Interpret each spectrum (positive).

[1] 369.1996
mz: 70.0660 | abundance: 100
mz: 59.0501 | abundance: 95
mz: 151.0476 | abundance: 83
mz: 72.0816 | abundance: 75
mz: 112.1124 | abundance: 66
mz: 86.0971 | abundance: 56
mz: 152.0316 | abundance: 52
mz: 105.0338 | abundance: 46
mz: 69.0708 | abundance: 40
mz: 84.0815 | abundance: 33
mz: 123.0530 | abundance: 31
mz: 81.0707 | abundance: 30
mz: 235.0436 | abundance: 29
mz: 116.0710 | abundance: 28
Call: Ion C16H30N2NaO6+, likely [M+Na]+ of C16H30N2O6; structure open. Likely class: Carboxylic acids and derivatives. Another ion of the same compound would help confirm this. Retention 5.2 min.
Assigned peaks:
- 59.0501 = C3H7O+
- 69.0708 = C5H9+
- 70.0660 = C4H8N+
- 72.0816 = C4H10N+
- 81.0707 = C6H9+
- 84.0815 = C5H10N+
- 86.0971 = C5H12N+
- 105.0338 = C7H5O+
- 112.1124 = C7H14N+
- 116.0710 = C5H10NO2+
- 123.0530 = C4H8N2NaO+

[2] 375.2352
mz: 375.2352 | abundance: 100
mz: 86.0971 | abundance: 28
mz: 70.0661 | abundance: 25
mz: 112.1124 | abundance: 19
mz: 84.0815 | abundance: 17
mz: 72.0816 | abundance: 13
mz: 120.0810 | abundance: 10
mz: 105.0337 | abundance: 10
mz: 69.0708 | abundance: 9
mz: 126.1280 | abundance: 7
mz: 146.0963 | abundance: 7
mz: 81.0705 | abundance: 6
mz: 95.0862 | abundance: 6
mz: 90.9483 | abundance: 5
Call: Small ions: 126.1280 C8H16N+, 120.0810 C8H10N+, 112.1124 C7H14N+, 105.0337 C7H5O+, 95.0862 C7H11+, 86.0971 C5H12N+, 84.0815 C5H10N+, 81.0705 C6H9+, 72.0816 C4H10N+, 70.0661 C4H8N+, 69.0708 C5H9+. No formula scored well. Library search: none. Retention 5.2 min.

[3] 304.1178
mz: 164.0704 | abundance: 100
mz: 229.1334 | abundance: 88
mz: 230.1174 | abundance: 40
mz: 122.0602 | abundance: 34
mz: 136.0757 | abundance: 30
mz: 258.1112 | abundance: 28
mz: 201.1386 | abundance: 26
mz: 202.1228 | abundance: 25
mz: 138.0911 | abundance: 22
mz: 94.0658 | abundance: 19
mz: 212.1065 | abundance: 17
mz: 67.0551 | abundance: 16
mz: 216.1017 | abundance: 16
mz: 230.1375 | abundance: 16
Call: Small ions: 122.0602 C7H8NO+, 94.0658 C6H8N+, 67.0551 C5H7+. No formula scored well. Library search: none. Retention 5.2 min.

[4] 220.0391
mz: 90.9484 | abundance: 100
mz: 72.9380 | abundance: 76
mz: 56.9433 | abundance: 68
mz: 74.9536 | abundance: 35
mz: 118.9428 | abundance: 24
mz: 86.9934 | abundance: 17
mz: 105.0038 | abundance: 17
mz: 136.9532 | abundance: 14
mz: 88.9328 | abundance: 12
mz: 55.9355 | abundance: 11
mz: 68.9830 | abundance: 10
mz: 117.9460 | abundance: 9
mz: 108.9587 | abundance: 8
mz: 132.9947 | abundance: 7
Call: Likely inorganic or metal-containing ion. Retention 5.3 min.

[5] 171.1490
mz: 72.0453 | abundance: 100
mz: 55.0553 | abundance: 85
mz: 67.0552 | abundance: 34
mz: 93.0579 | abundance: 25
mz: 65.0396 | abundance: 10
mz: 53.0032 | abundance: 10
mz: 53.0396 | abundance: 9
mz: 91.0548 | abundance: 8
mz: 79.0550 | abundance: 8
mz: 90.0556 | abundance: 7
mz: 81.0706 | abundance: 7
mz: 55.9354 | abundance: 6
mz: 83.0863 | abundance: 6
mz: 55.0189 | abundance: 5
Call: Ion C9H19N2O+, likely [M+H]+ of C9H18N2O; structure open. Retention 5.4 min.
Assigned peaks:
- 53.0032 = C3HO+ (loss of C6H18N2)
- 53.0396 = C4H5+ (loss of C5H14N2O)
- 55.0189 = C3H3O+ (loss of C6H16N2)
- 55.0553 = C4H7+ (loss of C5H12N2O)
- 65.0396 = C5H5+ (loss of C4H14N2O)
- 67.0552 = C5H7+ (loss of C4H12N2O)
- 72.0453 = C3H6NO+ (loss of C6H13N)
- 79.0550 = C6H7+ (loss of C3H12N2O)
- 81.0706 = C6H9+ (loss of C3H10N2O)
- 83.0863 = C6H11+ (loss of C3H8N2O)
- 91.0548 = C7H7+ (loss of C2H12N2O)
- 93.0579 = C6H7N+•

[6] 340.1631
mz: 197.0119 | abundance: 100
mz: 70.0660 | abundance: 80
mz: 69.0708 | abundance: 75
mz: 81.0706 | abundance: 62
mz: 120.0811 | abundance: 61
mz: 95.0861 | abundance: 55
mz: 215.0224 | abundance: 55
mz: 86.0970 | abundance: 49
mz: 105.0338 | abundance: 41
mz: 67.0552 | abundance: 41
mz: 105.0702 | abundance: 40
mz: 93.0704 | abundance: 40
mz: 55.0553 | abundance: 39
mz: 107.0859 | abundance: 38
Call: Small ions: 120.0811 C8H10N+, 107.0859 C8H11+, 105.0702 C8H9+, 95.0861 C7H11+, 93.0704 C7H9+, 86.0970 C5H12N+, 81.0706 C6H9+, 70.0660 C4H8N+, 69.0708 C5H9+. No formula scored well. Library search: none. Retention 5.4 min.

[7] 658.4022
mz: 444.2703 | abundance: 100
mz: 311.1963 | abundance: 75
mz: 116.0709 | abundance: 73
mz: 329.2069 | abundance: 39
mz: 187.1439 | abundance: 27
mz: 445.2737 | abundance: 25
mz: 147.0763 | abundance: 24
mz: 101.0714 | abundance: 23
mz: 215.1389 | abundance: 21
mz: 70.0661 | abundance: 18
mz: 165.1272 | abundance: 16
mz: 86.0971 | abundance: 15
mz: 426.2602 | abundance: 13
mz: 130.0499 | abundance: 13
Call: Small ions: 116.0709 C5H10NO2+, 101.0714 C4H9N2O+, 86.0971 C5H12N+, 70.0661 C4H8N+. No formula scored well. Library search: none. Retention 5.4 min.

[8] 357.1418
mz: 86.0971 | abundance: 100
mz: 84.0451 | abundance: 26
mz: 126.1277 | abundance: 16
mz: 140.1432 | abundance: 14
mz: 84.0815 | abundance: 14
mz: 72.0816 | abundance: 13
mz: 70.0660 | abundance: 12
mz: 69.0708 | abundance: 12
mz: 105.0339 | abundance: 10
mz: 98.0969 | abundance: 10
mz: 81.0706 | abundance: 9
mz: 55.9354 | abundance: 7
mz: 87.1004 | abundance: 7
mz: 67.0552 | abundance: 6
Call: Ion C17H22N2NaO5+, likely [M+Na]+ of C17H22N2O5; structure open. Another ion of the same compound would help confirm this. Retention 5.4 min.
Assigned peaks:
- 67.0552 = C5H7+
- 69.0708 = C5H9+
- 70.0660 = C4H8N+
- 72.0816 = C4H10N+
- 81.0706 = C6H9+
- 84.0451 = C4H6NO+
- 84.0815 = C5H10N+
- 86.0971 = C5H12N+
- 98.0969 = C6H12N+
- 105.0339 = C7H5O+
- 126.1277 = C8H16N+

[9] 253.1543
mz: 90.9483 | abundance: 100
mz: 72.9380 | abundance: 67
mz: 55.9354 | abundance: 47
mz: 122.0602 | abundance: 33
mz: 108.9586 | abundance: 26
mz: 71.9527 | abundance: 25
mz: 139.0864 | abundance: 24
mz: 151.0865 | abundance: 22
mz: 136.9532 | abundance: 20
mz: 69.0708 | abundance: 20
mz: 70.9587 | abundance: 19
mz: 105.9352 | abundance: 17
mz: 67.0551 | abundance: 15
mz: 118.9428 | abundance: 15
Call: Small ions: 69.0708 C5H9+, 67.0551 C5H7+. No formula scored well. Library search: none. Retention 5.5 min.

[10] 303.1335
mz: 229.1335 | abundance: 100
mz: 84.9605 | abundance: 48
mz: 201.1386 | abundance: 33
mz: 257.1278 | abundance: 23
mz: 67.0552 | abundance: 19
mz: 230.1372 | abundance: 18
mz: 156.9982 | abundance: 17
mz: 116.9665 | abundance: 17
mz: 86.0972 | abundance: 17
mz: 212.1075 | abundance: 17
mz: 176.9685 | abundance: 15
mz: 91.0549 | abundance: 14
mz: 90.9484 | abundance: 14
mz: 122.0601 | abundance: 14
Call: Small ions: 91.0549 C7H7+, 86.0972 C5H12N+. No formula scored well. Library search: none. Retention 5.6 min.

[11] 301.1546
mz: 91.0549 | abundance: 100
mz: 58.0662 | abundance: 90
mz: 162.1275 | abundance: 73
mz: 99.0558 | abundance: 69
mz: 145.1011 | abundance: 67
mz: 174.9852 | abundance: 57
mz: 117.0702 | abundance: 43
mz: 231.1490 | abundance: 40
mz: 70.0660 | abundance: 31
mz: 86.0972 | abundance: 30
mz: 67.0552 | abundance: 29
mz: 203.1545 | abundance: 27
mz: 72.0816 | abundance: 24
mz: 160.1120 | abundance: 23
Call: Ion formula probably C17H21N2O3+. Retention 5.6 min.
Assigned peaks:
- 58.0662 = C3H8N+
- 67.0552 = C5H7+
- 70.0660 = C4H8N+
- 72.0816 = C4H10N+
- 86.0972 = C5H12N+
- 91.0549 = C7H7+
- 99.0558 = C4H7N2O+
- 117.0702 = C9H9+ (loss of C8H12N2O3)
- 145.1011 = C11H13+ (loss of C6H8N2O3)
- 203.1545 = C13H19N2+ (loss of C4H2O3)

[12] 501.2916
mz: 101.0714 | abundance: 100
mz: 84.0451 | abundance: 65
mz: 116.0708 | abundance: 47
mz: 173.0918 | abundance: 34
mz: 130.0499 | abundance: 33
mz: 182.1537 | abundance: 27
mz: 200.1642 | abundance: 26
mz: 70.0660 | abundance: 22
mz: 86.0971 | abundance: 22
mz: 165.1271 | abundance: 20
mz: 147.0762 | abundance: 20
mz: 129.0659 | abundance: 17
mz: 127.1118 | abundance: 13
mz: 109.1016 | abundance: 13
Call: Small ions: 116.0708 C5H10NO2+, 109.1016 C8H13+, 101.0714 C4H9N2O+, 86.0971 C5H12N+, 84.0451 C4H6NO+, 70.0660 C4H8N+. No formula scored well. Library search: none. Retention 5.6 min.

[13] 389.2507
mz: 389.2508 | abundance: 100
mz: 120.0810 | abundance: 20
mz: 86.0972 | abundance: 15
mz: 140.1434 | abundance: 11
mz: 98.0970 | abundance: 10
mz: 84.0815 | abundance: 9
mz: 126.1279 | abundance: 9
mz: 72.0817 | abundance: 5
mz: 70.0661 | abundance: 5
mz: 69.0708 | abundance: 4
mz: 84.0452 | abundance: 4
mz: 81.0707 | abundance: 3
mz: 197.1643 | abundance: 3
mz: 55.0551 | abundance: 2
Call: Small ions: 120.0810 C8H10N+, 98.0970 C6H12N+, 86.0972 C5H12N+, 84.0815 C5H10N+, 84.0452 C4H6NO+, 81.0707 C6H9+, 69.0708 C5H9+. No formula scored well. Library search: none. Retention 5.6 min.

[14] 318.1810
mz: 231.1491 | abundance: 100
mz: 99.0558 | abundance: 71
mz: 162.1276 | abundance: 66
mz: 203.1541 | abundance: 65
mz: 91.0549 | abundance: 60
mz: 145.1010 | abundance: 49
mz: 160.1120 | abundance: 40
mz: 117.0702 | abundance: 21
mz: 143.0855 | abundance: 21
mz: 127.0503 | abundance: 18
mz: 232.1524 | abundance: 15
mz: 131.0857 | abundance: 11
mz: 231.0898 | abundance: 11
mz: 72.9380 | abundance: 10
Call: Small ions: 117.0702 C9H9+, 99.0558 C4H7N2O+, 91.0549 C7H7+. No formula scored well. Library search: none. Retention 5.7 min.

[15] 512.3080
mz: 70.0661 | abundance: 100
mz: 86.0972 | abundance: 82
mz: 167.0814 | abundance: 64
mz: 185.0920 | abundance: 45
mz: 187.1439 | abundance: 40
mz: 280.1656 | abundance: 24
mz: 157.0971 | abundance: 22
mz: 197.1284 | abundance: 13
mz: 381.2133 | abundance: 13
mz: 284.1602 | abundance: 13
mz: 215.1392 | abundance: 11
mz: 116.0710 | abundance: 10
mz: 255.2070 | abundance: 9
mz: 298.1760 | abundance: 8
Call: Small ions: 116.0710 C5H10NO2+, 86.0972 C5H12N+, 70.0661 C4H8N+. No formula scored well. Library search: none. Retention 5.7 min.

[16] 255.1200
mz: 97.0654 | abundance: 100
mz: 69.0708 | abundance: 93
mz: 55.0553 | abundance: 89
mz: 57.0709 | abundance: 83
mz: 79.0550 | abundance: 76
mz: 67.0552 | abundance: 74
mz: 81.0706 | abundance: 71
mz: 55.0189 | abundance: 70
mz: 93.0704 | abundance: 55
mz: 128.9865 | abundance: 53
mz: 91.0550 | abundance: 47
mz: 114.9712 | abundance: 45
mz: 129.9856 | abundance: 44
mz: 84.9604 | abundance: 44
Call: Small ions: 97.0654 C6H9O+, 93.0704 C7H9+, 91.0550 C7H7+, 81.0706 C6H9+, 79.0550 C6H7+, 69.0708 C5H9+. No formula scored well. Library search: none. Retention 5.8 min.

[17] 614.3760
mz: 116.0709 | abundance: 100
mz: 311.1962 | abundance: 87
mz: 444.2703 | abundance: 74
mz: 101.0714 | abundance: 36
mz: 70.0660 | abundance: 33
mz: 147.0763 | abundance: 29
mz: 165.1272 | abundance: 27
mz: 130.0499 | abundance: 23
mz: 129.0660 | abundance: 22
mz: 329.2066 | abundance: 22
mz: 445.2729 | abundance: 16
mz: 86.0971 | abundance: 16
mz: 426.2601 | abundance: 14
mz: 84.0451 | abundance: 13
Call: Small ions: 116.0709 C5H10NO2+, 101.0714 C4H9N2O+, 86.0971 C5H12N+, 84.0451 C4H6NO+, 70.0660 C4H8N+. No formula scored well. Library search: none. Retention 5.8 min.

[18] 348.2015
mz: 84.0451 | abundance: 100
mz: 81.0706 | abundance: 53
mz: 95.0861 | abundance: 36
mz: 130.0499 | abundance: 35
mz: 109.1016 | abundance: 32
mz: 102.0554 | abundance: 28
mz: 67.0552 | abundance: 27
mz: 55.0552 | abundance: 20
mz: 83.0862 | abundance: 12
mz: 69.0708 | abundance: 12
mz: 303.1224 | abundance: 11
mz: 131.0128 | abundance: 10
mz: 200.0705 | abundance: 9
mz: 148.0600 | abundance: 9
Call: Ion formula probably C16H30NO7+. Retention 5.8 min.
Assigned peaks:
- 55.0552 = C4H7+
- 67.0552 = C5H7+
- 69.0708 = C5H9+
- 81.0706 = C6H9+
- 83.0862 = C6H11+
- 84.0451 = C4H6NO+
- 95.0861 = C7H11+
- 102.0554 = C4H8NO2+
- 109.1016 = C8H13+
- 130.0499 = C5H8NO3+

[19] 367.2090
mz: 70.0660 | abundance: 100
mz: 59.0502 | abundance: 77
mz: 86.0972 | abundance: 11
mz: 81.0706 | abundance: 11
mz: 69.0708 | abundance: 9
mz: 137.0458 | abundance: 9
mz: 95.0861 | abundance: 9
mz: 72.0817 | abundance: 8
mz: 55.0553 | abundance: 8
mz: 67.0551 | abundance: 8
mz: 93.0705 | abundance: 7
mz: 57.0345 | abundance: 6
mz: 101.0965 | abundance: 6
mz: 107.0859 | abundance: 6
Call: Small ions: 107.0859 C8H11+, 101.0965 C6H13O+, 95.0861 C7H11+, 93.0705 C7H9+, 86.0972 C5H12N+, 81.0706 C6H9+, 72.0817 C4H10N+, 70.0660 C4H8N+, 69.0708 C5H9+, 67.0551 C5H7+. No formula scored well. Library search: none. Retention 5.8 min.

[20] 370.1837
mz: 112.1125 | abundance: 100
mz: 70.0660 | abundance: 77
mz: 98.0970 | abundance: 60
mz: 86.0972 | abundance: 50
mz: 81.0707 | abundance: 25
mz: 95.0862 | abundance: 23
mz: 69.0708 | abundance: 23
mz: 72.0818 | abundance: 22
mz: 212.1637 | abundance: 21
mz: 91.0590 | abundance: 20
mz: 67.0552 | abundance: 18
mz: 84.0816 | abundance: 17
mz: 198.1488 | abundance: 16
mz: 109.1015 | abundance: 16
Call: Small ions: 112.1125 C7H14N+, 109.1015 C8H13+, 98.0970 C6H12N+, 95.0862 C7H11+, 86.0972 C5H12N+, 84.0816 C5H10N+, 81.0707 C6H9+, 70.0660 C4H8N+, 69.0708 C5H9+, 67.0552 C5H7+. Tentative formulas, best first: C22H28NO2S+ (score 0.15, explains 67%). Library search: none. Retention 5.9 min.

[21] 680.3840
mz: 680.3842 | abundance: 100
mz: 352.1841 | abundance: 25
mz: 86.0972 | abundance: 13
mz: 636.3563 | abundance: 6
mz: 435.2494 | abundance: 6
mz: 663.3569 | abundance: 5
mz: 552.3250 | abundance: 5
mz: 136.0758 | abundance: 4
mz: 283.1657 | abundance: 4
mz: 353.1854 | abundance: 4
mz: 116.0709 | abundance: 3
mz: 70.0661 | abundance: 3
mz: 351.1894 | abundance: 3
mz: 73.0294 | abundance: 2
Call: Small ions: 116.0709 C5H10NO2+, 86.0972 C5H12N+, 73.0294 C3H5O2+. No formula scored well. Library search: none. Retention 5.9 min.

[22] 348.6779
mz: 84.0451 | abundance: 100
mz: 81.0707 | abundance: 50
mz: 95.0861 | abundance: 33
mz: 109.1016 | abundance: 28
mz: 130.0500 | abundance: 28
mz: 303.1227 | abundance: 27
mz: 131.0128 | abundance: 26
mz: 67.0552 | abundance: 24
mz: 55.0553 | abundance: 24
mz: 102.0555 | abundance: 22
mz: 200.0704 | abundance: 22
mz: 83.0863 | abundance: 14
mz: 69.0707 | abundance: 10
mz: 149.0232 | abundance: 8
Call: Small ions: 109.1016 C8H13+, 102.0555 C4H8NO2+, 95.0861 C7H11+, 84.0451 C4H6NO+, 83.0863 C6H11+, 81.0707 C6H9+, 69.0707 C5H9+. No formula scored well. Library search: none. Retention 5.9 min.

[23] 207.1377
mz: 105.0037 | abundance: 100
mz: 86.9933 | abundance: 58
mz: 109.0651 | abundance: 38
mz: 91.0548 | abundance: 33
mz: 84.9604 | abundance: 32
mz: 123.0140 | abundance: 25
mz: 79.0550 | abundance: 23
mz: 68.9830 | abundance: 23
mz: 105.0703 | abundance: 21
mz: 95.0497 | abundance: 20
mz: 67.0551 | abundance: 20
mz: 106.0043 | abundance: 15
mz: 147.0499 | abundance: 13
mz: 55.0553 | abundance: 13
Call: Ion formula probably C13H19O2+. Much of the strong signal is not assigned to this ion. Retention 6.0 min.

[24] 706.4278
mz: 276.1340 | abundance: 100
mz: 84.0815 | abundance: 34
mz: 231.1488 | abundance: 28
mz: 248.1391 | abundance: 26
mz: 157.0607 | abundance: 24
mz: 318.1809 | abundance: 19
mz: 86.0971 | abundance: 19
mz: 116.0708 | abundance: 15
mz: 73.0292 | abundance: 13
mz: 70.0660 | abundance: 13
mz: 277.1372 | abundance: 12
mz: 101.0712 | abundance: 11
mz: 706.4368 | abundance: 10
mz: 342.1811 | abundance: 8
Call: Small ions: 116.0708 C5H10NO2+, 101.0712 C4H9N2O+, 86.0971 C5H12N+, 84.0815 C5H10N+, 73.0292 C3H5O2+, 70.0660 C4H8N+. No formula scored well. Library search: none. Retention 6.0 min.

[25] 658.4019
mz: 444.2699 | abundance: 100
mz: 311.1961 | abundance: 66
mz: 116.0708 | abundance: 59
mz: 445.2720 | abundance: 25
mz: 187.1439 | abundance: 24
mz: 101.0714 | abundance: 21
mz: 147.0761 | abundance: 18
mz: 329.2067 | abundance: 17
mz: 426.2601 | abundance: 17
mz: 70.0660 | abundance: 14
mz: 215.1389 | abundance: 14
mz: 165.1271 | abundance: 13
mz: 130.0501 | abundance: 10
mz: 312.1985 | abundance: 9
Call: Small ions: 116.0708 C5H10NO2+, 101.0714 C4H9N2O+, 70.0660 C4H8N+. Tentative formulas, best first: C31H56N5O10+ (score 0.15, explains 84%). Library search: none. Retention 6.1 min.

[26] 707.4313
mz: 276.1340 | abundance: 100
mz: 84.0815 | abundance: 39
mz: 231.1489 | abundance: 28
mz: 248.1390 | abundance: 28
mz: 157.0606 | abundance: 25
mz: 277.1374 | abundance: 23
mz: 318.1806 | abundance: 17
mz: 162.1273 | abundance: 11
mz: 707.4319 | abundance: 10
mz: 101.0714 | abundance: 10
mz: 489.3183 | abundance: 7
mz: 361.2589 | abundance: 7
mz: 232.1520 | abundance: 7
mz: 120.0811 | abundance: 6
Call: Small ions: 120.0811 C8H10N+, 101.0714 C4H9N2O+, 84.0815 C5H10N+. No formula scored well. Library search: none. Retention 6.1 min.

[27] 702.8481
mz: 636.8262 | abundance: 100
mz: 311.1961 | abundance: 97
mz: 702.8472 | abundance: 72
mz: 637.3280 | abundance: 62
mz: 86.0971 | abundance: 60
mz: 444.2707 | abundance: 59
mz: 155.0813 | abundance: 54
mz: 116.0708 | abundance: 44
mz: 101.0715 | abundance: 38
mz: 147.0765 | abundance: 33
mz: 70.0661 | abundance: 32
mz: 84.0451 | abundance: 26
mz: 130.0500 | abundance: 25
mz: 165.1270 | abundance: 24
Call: Small ions: 116.0708 C5H10NO2+, 101.0715 C4H9N2O+, 86.0971 C5H12N+, 84.0451 C4H6NO+, 70.0661 C4H8N+. No formula scored well. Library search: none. Retention 6.3 min.

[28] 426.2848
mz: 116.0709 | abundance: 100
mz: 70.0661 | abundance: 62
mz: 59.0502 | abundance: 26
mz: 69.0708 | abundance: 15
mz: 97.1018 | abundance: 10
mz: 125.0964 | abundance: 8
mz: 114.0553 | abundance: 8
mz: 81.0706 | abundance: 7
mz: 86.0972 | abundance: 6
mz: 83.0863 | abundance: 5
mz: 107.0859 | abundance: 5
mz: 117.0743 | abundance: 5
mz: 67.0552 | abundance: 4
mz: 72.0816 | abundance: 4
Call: Ion C23H40NO6+, likely [M+H]+ of C23H39NO6; structure open. Likely class: Carboxylic acids and derivatives. Retention 6.3 min.
Assigned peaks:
- 59.0502 = C3H7O+
- 67.0552 = C5H7+
- 69.0708 = C5H9+
- 70.0661 = C4H8N+
- 81.0706 = C6H9+
- 83.0863 = C6H11+
- 86.0972 = C5H12N+
- 97.1018 = C7H13+
- 107.0859 = C8H11+
- 114.0553 = C5H8NO2+
- 116.0709 = C5H10NO2+
- 125.0964 = C8H13O+

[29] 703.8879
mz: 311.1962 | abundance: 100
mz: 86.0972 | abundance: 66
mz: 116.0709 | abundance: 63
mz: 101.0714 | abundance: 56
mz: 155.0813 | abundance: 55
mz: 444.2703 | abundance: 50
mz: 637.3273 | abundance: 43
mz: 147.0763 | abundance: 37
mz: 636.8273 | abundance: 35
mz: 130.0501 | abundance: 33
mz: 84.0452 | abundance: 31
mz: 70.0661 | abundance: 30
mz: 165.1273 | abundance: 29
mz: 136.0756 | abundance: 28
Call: Small ions: 116.0709 C5H10NO2+, 101.0714 C4H9N2O+, 86.0972 C5H12N+, 84.0452 C4H6NO+, 70.0661 C4H8N+. No formula scored well. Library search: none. Retention 6.4 min.

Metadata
Species: Desmonostoc muscorum
Instrument: Q Exactive Focus
Preparation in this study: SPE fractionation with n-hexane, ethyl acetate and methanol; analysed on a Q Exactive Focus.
Study design: Solid-phase extraction fractions of increasing polarity (n-hexane, ethyl acetate, methanol) from the cyanobacterium Desmonostoc muscorum LEGE 12446 were analysed by LC-MS/MS for natural products.
Material: cyanobacterial biomass extract
Method: Q Exactive Focus
Strain: LEGE 12446
Data set: Desmonostoc muscorum LEGE 12446
Tags: Cyanobacteria, Natural Products
